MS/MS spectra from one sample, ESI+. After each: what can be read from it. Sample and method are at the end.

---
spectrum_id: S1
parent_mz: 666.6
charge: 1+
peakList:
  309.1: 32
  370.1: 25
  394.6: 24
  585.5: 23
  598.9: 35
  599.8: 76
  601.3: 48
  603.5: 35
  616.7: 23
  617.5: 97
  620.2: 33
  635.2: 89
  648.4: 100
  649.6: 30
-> Best ion formula, uncertain: C41H80NO5+. The call may need more than this one scan. Observed at 6268 s. Energy setting: 35.

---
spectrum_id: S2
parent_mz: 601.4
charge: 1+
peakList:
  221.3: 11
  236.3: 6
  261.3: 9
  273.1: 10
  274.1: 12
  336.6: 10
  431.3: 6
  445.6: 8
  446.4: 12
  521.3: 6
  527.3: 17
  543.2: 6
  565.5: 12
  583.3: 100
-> Best ion formula, uncertain: C40H57O4+. The call may need more than this one scan. Observed at 6279 s. Energy setting: 35.

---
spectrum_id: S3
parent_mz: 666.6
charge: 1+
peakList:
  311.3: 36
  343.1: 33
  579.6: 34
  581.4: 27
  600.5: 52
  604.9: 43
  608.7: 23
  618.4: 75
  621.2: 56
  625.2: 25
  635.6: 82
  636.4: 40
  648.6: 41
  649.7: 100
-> Best ion formula, uncertain: C41H80NO5+. The call may need more than this one scan. Observed at 6286 s. Energy setting: 35.

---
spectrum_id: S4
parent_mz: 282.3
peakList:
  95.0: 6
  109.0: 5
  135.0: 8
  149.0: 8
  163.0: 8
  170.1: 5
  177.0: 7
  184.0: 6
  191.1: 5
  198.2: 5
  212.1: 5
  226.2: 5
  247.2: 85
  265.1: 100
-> Best ion formula, uncertain: C18H36NO+. The call may need more than this one scan. Observed at 6290 s. Energy setting: 35.

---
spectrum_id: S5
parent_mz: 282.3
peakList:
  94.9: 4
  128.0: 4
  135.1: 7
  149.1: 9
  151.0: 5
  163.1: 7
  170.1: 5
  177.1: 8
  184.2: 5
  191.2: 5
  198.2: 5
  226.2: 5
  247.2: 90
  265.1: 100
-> Best ion formula, uncertain: C18H36NO+. The call may need more than this one scan. Observed at 6292 s. Energy setting: 35.

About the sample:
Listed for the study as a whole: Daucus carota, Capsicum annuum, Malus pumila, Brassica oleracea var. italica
MS platform: LTQ-FT (Thermo Fisher Scientific)
Sample metadata: isolate: KDRI2022_SE62_KP009; tissue: fruit; organism: Capsicum annuum
Project: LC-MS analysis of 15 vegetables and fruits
